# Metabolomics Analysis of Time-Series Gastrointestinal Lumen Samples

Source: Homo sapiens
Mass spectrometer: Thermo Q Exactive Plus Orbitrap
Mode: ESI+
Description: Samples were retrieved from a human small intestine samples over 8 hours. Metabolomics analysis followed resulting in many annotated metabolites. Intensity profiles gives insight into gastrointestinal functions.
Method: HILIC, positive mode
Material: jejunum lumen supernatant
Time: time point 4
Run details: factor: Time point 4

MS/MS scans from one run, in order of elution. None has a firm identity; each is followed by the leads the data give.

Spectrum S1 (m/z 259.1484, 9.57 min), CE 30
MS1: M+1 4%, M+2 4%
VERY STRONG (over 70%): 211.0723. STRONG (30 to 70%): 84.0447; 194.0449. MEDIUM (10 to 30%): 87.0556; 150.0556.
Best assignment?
Small ions: 87.0556 C3H7N2O+, 84.0447 C4H6NO+. Possible markers: 84.0447 (glutamate or glutamine fragment). Formula: undetermined. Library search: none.

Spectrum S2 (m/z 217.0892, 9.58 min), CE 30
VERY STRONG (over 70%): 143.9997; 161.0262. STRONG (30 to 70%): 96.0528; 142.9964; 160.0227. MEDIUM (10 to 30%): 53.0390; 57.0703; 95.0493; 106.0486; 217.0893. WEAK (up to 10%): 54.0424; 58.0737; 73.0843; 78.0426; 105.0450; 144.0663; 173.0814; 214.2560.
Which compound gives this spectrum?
Likely magnesium adduct ion: MgC4H16N3O4Na+. Estimated probability 0.55.

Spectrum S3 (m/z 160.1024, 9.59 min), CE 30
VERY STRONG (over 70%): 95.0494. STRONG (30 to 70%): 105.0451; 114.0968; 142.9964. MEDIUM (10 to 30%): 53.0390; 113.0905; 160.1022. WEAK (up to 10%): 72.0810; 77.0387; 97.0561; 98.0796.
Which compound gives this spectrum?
Losses from the precursor: CH2O2 to 114.0968. Formula: undetermined. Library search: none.

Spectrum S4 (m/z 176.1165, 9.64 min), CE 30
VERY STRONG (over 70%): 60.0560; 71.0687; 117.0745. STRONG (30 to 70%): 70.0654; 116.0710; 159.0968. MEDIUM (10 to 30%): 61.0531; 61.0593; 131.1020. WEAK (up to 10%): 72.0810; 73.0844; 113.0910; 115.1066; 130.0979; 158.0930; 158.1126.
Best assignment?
Small ions: 130.0979 C5H12N3O+, 116.0710 C5H10NO2+, 72.0810 C4H10N+, 70.0654 C4H8N+. Possible markers: 70.0654 (proline immonium). Formula: undetermined. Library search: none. The spectrum may be mixed.

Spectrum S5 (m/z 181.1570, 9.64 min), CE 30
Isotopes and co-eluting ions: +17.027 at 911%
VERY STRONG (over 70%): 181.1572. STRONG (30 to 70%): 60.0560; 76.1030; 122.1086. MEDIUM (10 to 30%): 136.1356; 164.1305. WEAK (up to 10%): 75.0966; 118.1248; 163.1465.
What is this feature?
Losses from the precursor: NH3 to 164.1305, CH3NO to 136.1356. Formula: undetermined. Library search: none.

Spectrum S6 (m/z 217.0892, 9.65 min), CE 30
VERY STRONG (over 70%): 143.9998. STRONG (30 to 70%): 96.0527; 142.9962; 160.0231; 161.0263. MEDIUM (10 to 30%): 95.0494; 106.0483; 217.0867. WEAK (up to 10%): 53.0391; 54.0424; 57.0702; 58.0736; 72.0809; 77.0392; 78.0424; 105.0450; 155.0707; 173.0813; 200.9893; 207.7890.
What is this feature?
Likely magnesium adduct ion: MgC4H16N3O4Na+. Estimated probability 0.55.

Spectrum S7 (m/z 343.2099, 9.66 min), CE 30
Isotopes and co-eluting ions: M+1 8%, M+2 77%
VERY STRONG (over 70%): 343.2100 [C14H27N6O4+ precursor]. MEDIUM (10 to 30%): 70.0654 [C4H8N+]; 112.0872 [C5H10N3+]; 157.1089 [C6H13N4O+]; 187.1086 [C8H15N2O3+]; 254.1620 [C11H20N5O2+ (loss of C3H7NO2)]; 326.1834 [C14H24N5O4+ (loss of NH3)]. WEAK (up to 10%): 60.0559; 69.0624; 80.9482; 98.0600 [C5H8NO+]; 115.0869; 126.0550 [C6H8NO2+]; 140.0826 [C6H10N3O+]; 175.1195 [C6H15N4O2+]; 195.1132 [C10H15N2O2+]; 197.1024; 209.1394 [C10H17N4O+]; 237.1350 [C11H17N4O2+]; 246.1579; 254.1129; 255.1469; 272.1721 [C11H22N5O3+ (loss of C3H5NO)]; 284.1616 [C13H22N3O4+ (loss of CH5N3)]; 307.1890 [C14H23N6O2+ (loss of 2 H2O)]; 325.2002; 326.0979.
What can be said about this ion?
[M+H]+ of C14H26N6O4; a weak lead is Arg-Pro-Ala, CC(NC(=O)C1CCCN1C(=O)C(N)CCCN=C(N)N)C(=O)O or something close to it. Estimated probability 0.51.
Ranked candidates for C14H26N6O4 [M+H]+: Arg-Pro-Ala, CC(NC(=O)C1CCCN1C(=O)C(N)CCCN=C(N)N)C(=O)O (0.35); not listed (0.65)

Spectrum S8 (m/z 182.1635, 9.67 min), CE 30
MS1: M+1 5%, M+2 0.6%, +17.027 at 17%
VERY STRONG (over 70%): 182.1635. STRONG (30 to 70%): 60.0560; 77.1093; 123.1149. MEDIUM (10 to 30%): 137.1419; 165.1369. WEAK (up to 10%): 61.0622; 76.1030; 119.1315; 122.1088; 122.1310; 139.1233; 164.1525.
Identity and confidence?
Losses from the precursor: NH3 to 165.1369, CH3NO to 137.1419. Formula: undetermined. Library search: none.

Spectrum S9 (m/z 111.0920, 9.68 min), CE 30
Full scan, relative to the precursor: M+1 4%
VERY STRONG (over 70%): 111.0920 [C6H11N2+ precursor]. MEDIUM (10 to 30%): 70.0654 [C4H8N+ (loss of C2H3N)]. WEAK (up to 10%): 84.0641.
Annotation?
Ion formula C6H11N2+; adduct and structure open. This scan alone may not settle the call. Estimated probability 0.97.

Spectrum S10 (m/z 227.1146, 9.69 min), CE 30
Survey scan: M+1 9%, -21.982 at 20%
VERY STRONG (over 70%): 156.0773 [C6H10N3O2+ (loss of C3H5NO)]. STRONG (30 to 70%): 110.0716 [C5H8N3+]; 227.1145 [C9H15N4O3+ precursor]. MEDIUM (10 to 30%): 209.1040 [C9H13N4O2+ (loss of H2O)]. WEAK (up to 10%): 136.0874 [C7H10N3+ (loss of C2H5NO3)]; 166.0615 [C7H8N3O2+ (loss of C2H7NO)]; 181.1089 [C8H13N4O+ (loss of CH2O2)]; 192.0773 [C9H10N3O2+ (loss of H2O + NH3)].
Which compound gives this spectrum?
[M+H]+ of C9H14N4O3; a weak lead is Alanylhistidine, CC(N)C(=O)NC(Cc1cnc[nH]1)C(=O)O or something close to it. Class: Carboxylic acids and derivatives. Estimated probability 0.66.
Ranked candidates for C9H14N4O3 [M+H]+: Alanylhistidine, CC(N)C(=O)NC(Cc1cnc[nH]1)C(=O)O (0.66); 2,5-diamino-3-(1H-imidazol-5-yl)-4-oxohexanoic acid, CC(N)C(=O)C(c1cnc[nH]1)C(N)C(=O)O (0.06); not listed (0.28)

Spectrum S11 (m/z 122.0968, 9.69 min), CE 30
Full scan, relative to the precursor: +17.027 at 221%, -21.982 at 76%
VERY STRONG (over 70%): 122.0968 [C8H12N+ precursor]. WEAK (up to 10%): 59.0535; 79.0545 [C6H7+ (loss of C2H5N)]; 94.0658 [C6H8N+ (loss of C2H4)].
What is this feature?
Likely formula C8H11N ([M+H]+, ion C8H12N+). Estimated probability 0.79.
Ranked candidates for C8H11N [M+H]+: N-ethylaniline, CCNc1ccccc1 (0.33); 2-Ethylaniline, CCc1ccccc1N (0.08); 4-ethylaniline, CCc1ccc(N)cc1 (0.04); not listed (0.55)

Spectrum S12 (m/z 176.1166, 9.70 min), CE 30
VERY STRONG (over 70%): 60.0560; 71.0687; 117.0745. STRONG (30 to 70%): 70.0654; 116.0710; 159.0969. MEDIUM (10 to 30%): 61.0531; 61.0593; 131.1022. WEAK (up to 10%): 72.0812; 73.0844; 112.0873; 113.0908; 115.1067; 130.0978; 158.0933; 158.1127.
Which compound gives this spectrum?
Small ions: 116.0710 C5H10NO2+, 70.0654 C4H8N+. Possible markers: 70.0654 (proline immonium). Formula: undetermined. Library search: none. The spectrum may be mixed.

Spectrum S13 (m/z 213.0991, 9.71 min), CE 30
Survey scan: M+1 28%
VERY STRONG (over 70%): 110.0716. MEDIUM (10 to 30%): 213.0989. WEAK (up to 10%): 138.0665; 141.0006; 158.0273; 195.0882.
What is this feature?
Small ions: 138.0665 C6H8N3O+, 110.0716 C5H8N3+. Possible markers: 110.0716 (histidine immonium). Formula: undetermined. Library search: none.

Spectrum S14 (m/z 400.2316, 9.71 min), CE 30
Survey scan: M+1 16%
VERY STRONG (over 70%): 400.2314 [C16H30N7O5+ precursor]. STRONG (30 to 70%): 175.1195 [C6H15N4O2+]. MEDIUM (10 to 30%): 70.0654 [C4H8N+]; 208.1089 [C10H14N3O2+]; 382.2207 [C16H28N7O4+ (loss of H2O)]; 383.2050 [C16H27N6O5+ (loss of NH3)]. WEAK (up to 10%): 60.0559; 83.0605; 84.0445; 101.0712 [C4H9N2O+]; 112.0870 [C5H10N3+]; 113.0711 [C5H9N2O+]; 114.1028 [C5H12N3+]; 115.0867 [C5H11N2O+]; 116.0709 [C5H10NO2+]; 130.0978 [C5H12N3O+]; 140.0822; 158.0929 [C6H12N3O2+]; 180.1136 [C9H14N3O+]; 181.0976 [C9H13N2O2+]; 198.1243; 209.0928 [C10H13N2O3+]; 225.1351; 226.1183; 255.1460 [C11H19N4O3+]; 269.1258; 272.1729 [C11H22N5O3+]; 322.1889 [C15H24N5O3+ (loss of CH6N2O2)]; 323.1726; 338.2301; 341.1833; 364.2094 [C16H26N7O3+ (loss of 2 H2O)]; 365.1944 [C16H25N6O4+ (loss of H2O + NH3)]; 366.1792.
What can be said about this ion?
[M+H]+ of C16H29N7O5; a weak lead is glutaminylprolylarginine, NC(=O)CCC(N)C(=O)N1CCCC1C(=O)NC(CCCN=C(N)N)C(=O)O or something close to it. Class: Polypeptides. Estimated probability 0.65.
Ranked candidates for C16H29N7O5 [M+H]+: glutaminylprolylarginine, NC(=O)CCC(N)C(=O)N1CCCC1C(=O)NC(CCCN=C(N)N)C(=O)O (0.65); not listed (0.35)

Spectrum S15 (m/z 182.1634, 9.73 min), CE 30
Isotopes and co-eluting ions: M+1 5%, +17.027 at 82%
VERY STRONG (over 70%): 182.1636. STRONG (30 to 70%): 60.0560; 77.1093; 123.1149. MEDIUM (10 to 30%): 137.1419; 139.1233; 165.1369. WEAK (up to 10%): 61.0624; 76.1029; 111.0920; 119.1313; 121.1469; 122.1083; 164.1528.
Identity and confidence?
Losses from the precursor: NH3 to 165.1369, CH3NO to 137.1419. Formula: undetermined. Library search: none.
